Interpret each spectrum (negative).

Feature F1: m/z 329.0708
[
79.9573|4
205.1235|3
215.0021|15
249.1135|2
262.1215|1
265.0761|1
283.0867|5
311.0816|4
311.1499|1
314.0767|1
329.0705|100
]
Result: Mass differences fit SO3 to 249.1135. Tentative formulas, best first: C14H17O7S- (score 0.65, explains 62%). If right, neutral C14H18O7S, [M-H]-. Assuming C14H17O7S-: fragments: 249.1135 C14H17O4-, 215.0021 C8H7O5S-, 205.1235 C13H17O2-. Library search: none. Collision energy 25.

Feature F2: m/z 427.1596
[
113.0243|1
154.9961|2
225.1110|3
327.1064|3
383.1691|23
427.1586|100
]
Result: Ion C18H26F3O8-, likely [M+CF3COO]- of C16H26O6; structure open. Another ion of the same compound would help confirm this. Collision energy 15.
Annotated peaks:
  427.1586 precursor
  383.1691 C17H26F3O6- (CO2 lost)

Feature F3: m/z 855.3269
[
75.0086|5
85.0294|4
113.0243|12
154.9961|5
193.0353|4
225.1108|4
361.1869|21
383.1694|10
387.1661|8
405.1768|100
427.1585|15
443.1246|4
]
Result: Small ions: 113.0243 C5H5O3-, 75.0086 C2H3O3-. Formula: undetermined. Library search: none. Collision energy 30.

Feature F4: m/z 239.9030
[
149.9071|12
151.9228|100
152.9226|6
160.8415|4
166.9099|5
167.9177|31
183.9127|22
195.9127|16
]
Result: Likely inorganic or metal-containing ion. Collision energy 20.

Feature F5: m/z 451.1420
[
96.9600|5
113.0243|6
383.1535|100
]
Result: Small ions: 113.0243 C5H5O3-. Tentative formulas, best first: C22H27O8S- (score 0.24, explains 100%). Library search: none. Collision energy 30.

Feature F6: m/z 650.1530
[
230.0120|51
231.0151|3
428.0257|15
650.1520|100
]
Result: Tentative formulas, best first: C29H32NO14S- (score 0.17, explains 100%). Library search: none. Collision energy 10.

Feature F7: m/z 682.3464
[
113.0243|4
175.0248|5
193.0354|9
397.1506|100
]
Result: Tentative formulas, best first: C34H52NO13- (score 0.27, explains 100%). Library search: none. Collision energy 15.

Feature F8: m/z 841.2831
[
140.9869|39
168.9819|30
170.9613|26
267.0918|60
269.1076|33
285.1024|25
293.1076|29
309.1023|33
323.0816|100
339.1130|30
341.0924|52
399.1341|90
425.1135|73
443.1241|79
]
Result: Formula: undetermined. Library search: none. Collision energy 40.

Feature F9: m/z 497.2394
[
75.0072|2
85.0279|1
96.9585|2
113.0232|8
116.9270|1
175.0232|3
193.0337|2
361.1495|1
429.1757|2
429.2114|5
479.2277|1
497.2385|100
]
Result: Best ion formula, uncertain: C25H37O10-. Collision energy 25.
Annotated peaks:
  497.2385 precursor
  479.2277 C25H35O9- (H2O lost)
  429.2114 C21H33O9- (C4H4O lost)
  429.1757 C20H29O10- (C5H8 lost)
  361.1495 C16H25O9-
  113.0232 C5H5O3-

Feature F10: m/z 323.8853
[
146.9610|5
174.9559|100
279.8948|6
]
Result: Likely inorganic or metal-containing ion. Collision energy 20.

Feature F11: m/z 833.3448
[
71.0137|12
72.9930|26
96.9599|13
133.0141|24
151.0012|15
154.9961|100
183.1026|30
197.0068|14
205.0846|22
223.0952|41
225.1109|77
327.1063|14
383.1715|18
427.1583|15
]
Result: Small ions: 72.9930 C2HO3-, 71.0137 C3H3O2-. Formula: undetermined. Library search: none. Collision energy 40.

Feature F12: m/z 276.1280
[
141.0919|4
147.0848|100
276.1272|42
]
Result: Ion C12H22NO4S-, likely [M-H]- of C12H23NO4S; structure open. Class: Carboxylic acids and derivatives. Collision energy 15.
Chance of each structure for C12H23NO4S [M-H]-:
  CC(=O)NC(CSCCCCCCCO)C(=O)O (in silico), p=10%
  CCCCCC(O)CSCC(NC(C)=O)C(=O)O (in silico), p=6%
  not listed, p=84%
Annotated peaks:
  276.1272 precursor
  147.0848 C7H15OS-
  141.0919 C8H13O2-

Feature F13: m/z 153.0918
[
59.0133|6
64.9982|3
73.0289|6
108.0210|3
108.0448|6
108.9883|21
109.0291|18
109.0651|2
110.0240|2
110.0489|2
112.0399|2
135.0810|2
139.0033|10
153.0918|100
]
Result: Ion C9H13O2-, likely [M-H]- of C9H14O2; structure open. Collision energy 20.

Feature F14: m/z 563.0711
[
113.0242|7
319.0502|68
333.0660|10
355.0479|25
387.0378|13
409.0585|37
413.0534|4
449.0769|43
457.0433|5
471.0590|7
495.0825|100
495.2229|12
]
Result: Mass differences fit C6H8O6 to 387.0378. Small ions: 113.0242 C5H5O3-. Formula: undetermined. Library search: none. Collision energy 20.

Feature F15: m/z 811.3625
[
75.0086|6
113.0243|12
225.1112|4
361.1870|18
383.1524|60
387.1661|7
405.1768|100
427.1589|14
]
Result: Possibly a dimer of the ion at 405.1768. Small ions: 113.0243 C5H5O3-, 75.0086 C2H3O3-. Formula: undetermined. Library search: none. Collision energy 30.

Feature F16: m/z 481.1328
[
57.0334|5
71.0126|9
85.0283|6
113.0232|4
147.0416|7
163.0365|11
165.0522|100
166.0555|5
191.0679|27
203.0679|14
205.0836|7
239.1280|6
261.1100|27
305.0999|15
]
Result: Mass differences fit C6H8O6 to 305.0999. Small ions: 71.0126 C3H3O2-. Tentative formulas, best first: C17H25N2O14- (score 0.38, explains 94%). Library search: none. Collision energy 50.

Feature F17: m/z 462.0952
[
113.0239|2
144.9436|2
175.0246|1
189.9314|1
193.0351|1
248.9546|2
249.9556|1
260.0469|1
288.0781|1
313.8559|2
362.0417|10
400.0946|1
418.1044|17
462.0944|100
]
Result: Mass differences fit CO2 to 418.1044. Tentative formulas, best first: C13H25N3O11PS- (score 0.19, explains 84%). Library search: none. Collision energy 15.

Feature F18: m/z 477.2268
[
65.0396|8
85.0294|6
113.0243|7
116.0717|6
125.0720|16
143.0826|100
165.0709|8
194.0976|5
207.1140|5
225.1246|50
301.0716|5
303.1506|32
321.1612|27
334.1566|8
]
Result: Small ions: 116.0717 C5H10NO2-, 113.0243 C5H5O3-, 85.0294 C4H5O2-, 65.0396 C5H5-. Formula: undetermined. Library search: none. Collision energy 40.

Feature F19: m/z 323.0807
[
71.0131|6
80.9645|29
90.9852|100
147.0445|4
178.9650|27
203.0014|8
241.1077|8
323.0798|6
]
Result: Best ion formula, uncertain: C12H19O8S-. Collision energy 30.
Annotated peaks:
  323.0798 precursor
  241.1077 C12H17O5- (H2O3S lost)
  203.0014 C7H7O5S-
  178.9650 C4H3O6S-
  147.0445 C9H7O2-
  90.9852 C2H3O2S-
  80.9645 HO3S-
  71.0131 C3H3O2-

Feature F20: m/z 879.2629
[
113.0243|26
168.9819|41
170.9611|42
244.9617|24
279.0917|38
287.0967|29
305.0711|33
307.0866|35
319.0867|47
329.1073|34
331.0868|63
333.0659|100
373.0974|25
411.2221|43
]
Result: Small ions: 113.0243 C5H5O3-. Possible markers: 113.0243 (hexuronic acid or hexose fragment). Formula: undetermined. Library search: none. Collision energy 40.

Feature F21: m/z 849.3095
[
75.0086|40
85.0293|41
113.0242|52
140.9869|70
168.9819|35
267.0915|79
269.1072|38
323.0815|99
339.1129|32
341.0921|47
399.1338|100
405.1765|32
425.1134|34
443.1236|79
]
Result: Small ions: 113.0242 C5H5O3-, 85.0293 C4H5O2-, 75.0086 C2H3O3-. Possible markers: 113.0242 (hexuronic acid or hexose fragment). Formula: undetermined. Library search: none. Collision energy 40.

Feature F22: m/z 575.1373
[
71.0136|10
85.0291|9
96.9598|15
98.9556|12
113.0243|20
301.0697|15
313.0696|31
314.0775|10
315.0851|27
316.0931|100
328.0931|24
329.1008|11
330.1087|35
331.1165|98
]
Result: Tentative formulas, best first: C34H23O9- (score 0.56, explains 85%); C22H27N2O16- (score 0.30, explains 85%). Assuming C34H23O9-: fragments: 313.0696 C17H13O6-, 301.0697 C16H13O6-, 113.0243 C5H5O3-, 85.0291 C4H5O2-, 71.0136 C3H3O2-. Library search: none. Collision energy 40.

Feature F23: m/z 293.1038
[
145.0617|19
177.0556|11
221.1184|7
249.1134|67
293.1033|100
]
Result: Ion C15H17O6-, likely [M-H]- of C15H18O6; structure open. Collision energy 20.
Annotated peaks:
  293.1033 precursor
  249.1134 C14H17O4- (CO2 lost)
  221.1184 C13H17O3- (C2O3 lost)
  177.0556 C10H9O3-

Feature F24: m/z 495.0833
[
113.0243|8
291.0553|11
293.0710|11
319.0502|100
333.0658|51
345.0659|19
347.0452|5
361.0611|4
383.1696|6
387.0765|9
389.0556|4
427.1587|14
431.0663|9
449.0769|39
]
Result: Mass differences fit CH2O2 to 449.0769, C6H8O6 to 319.0502. Small ions: 113.0243 C5H5O3-. Tentative formulas, best first: C14H23O19- (score 0.46, explains 88%); C27H15N2O8- (score 0.09, explains 88%). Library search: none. Collision energy 25.

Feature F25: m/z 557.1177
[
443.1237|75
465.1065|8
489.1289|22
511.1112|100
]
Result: Mass differences fit CH2O2 to 511.1112. Tentative formulas, best first: C29H21N2O10- (score 0.09, explains 100%). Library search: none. Collision energy 20.

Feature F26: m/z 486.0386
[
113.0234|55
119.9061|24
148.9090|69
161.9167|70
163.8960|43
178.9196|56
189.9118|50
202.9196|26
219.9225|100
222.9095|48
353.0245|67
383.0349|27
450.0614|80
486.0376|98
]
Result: Mass differences fit HCl to 450.0614. Formula: undetermined. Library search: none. Collision energy 25.

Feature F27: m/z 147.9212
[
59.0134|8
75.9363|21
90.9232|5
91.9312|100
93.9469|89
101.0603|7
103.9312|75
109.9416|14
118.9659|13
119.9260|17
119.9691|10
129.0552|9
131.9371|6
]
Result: Likely inorganic or metal-containing ion. Collision energy 15.

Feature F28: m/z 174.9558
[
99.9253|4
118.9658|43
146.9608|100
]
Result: Reads as calcium adduct ion (CaC3H3O6-). Collision energy 25.

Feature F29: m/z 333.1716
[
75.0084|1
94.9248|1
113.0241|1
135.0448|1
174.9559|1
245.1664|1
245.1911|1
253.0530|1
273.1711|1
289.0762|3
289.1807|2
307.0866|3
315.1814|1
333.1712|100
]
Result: The ion is C19H25O5-. Collision energy 25.

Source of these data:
Source given for the study: Homo sapiens
Study: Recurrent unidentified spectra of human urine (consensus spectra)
